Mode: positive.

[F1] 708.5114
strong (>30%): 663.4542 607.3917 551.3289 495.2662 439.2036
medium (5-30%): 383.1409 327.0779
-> Neutral losses: C2H7N to 663.4542. Candidate ion formulas, none certain: C44H71NO4P+ (98% of fragment height). Retention time: 12.1 min.

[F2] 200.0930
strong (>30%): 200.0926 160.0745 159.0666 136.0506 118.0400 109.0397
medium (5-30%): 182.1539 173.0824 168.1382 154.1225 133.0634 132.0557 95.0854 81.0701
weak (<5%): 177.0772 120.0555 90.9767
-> Peaks explained: 159.0666 C8H7N4+, 132.0557 C7H6N3+, 118.0400 C6H4N3+. Composition C10H10N5+; not identified further. Retention time: 12.5 min.

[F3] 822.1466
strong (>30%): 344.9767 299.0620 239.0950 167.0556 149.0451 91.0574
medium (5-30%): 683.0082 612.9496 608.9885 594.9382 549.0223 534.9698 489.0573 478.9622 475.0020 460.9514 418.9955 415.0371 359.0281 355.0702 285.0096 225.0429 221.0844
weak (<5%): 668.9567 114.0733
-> Likely siloxane background ion. A better scan would help confirm this. Retention time: 12.5 min.

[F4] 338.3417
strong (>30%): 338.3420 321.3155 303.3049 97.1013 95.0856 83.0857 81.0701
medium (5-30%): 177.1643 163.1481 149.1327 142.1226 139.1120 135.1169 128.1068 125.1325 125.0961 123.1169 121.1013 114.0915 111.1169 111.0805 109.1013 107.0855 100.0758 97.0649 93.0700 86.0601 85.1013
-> Neutral losses: NH3 to 321.3155, H2O + NH3 to 303.3049. Peaks explained: 321.3155 C22H41O+, 303.3049 C22H39+, 97.1013 C7H13+, 95.0856 C7H11+, 83.0857 C6H11+, 81.0701 C6H9+. Ion C22H44NO+, likely [M+H]+ of C22H43NO; structure open. Retention time: 12.4 min.

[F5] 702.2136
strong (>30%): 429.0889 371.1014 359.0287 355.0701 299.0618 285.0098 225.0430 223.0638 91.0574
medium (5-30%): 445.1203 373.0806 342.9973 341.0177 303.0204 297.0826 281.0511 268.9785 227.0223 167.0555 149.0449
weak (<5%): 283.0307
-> Likely siloxane background ion. Retention time: 12.1 min.

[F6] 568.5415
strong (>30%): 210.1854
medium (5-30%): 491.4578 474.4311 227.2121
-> Candidate ion formulas, none certain: C34H70N3O3+ (90% of fragment height). Top candidate: [M+H]+ of C34H69N3O3. Assuming C34H70N3O3+: fragments: 491.4578 C31H59N2O2+, 227.2121 C13H27N2O+, 210.1854 C13H24NO+. Retention time: 12.0 min.

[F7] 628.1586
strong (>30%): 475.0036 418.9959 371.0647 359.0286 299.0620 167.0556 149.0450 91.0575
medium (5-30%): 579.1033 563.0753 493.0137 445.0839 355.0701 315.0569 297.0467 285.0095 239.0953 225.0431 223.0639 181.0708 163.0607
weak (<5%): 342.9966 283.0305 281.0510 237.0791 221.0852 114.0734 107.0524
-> Likely siloxane background ion. Retention time: 12.2 min.

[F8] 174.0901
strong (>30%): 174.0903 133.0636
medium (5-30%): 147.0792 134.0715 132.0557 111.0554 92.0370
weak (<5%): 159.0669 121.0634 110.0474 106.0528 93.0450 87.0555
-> Neutral losses: HCN to 147.0792. Small ions: 134.0715 C7H8N3+, 132.0557 C7H6N3+. Retention time: 12.5 min.

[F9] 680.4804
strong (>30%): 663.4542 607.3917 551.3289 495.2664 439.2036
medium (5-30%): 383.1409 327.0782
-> Neutral losses: NH3 to 663.4542. Fragment formulas: 607.3917 C38H56O4P+, 551.3289 C34H48O4P+, 495.2664 C30H40O4P+, 439.2036 C26H32O4P+. [M+NH4]+ of C42H63O4P, probably Tris(2,4-di-tert-butylphenyl)phosphate, CC(C)(C)c1ccc(OP(=O)(Oc2ccc(C(C)(C)C)cc2C(C)(C)C)Oc2ccc(C(C)(C)C)cc2C(C)(C)C)c(C(C)(C)C)c1. Retention time: 12.1 min.
Chance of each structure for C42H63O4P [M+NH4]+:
- Tris(2,4-di-tert-butylphenyl)phosphate, CC(C)(C)c1ccc(OP(=O)(Oc2ccc(C(C)(C)C)cc2C(C)(C)C)Oc2ccc(C(C)(C)C)cc2C(C)(C)C)c(C(C)(C)C)c1 84%
- not listed 16%

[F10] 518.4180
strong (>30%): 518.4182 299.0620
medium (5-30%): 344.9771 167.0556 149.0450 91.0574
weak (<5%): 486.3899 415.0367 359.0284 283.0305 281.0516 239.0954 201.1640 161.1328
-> Likely siloxane background ion. Retention time: 12.4 min.

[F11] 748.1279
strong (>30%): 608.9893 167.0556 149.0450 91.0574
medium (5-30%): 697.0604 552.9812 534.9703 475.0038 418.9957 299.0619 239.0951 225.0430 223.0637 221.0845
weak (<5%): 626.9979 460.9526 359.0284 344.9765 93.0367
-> Likely siloxane background ion. Retention time: 12.2 min.

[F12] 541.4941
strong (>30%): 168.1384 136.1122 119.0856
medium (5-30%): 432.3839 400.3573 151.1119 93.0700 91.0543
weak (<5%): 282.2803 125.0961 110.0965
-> Candidate ion formulas, none certain: C32H65N2O4+ (83% of fragment height). Assuming C32H65N2O4+: assigned ions: 168.1384 C10H18NO+, 151.1119 C10H15O+, 136.1122 C9H14N+, 119.0856 C9H11+. Retention time: 12.3 min.

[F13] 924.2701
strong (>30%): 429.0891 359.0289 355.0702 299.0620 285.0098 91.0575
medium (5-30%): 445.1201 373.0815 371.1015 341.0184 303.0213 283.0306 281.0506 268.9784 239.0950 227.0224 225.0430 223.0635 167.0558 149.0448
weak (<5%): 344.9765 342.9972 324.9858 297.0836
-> Likely siloxane background ion. Retention time: 12.1 min.

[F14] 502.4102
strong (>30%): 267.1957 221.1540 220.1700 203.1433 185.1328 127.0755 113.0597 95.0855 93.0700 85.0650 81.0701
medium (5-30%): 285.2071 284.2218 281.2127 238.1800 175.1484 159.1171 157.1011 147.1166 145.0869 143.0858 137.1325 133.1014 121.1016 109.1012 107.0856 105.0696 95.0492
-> Composition C28H56NO6+; not identified further. A better scan would help confirm this. Retention time: 12.3 min.

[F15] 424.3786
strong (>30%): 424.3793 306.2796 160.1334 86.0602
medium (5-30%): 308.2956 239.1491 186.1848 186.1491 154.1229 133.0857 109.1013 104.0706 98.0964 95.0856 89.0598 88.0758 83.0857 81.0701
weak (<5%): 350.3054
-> Main product ions: 160.1334 C8H18NO2+, 86.0602 C4H8NO+. Ion C26H50NO3+, likely [M+H]+ of C26H49NO3; structure open. Retention time: 12.2 min.

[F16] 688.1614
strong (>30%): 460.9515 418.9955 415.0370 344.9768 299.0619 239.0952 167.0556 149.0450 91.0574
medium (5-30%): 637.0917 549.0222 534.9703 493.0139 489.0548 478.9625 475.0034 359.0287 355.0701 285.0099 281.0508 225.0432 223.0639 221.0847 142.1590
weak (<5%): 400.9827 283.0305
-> Likely siloxane background ion. Retention time: 12.1 min.

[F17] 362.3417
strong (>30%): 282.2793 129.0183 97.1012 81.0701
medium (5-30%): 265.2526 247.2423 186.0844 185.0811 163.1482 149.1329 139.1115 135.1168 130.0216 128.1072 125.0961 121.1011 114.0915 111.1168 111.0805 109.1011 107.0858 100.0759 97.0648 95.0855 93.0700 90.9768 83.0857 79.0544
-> Main product ions: 282.2793 C18H36NO+, 265.2526 C18H33O+, 247.2423 C18H31+, 97.1012 C7H13+, 83.0857 C6H11+, 81.0701 C6H9+. Ion C24H44NO+, likely [M+H]+ of C24H43NO; structure open. Retention time: 12.3 min.

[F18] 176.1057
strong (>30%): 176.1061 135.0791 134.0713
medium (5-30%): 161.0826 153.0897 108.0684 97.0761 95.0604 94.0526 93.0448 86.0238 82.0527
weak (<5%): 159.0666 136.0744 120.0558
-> Small ions: 161.0826 C8H9N4+, 134.0713 C7H8N3+. Retention time: 12.2 min.

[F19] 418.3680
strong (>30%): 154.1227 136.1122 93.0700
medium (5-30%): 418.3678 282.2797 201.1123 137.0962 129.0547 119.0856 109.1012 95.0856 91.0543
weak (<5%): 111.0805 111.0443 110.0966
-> Fragment formulas: 154.1227 C9H16NO+, 136.1122 C9H14N+, 119.0856 C9H11+, 93.0700 C7H9+. Tentative composition C27H48NO2+. Retention time: 12.3 min.

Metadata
Source given for the study: environmental samples
MS platform: Q Exactive
Study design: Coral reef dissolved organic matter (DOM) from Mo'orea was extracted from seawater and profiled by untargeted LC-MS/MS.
Setting: coral reef, Mo'orea
Method: Q Exactive LC-MS/MS, PPL extract
Material: seawater DOM (PPL extract)
Title: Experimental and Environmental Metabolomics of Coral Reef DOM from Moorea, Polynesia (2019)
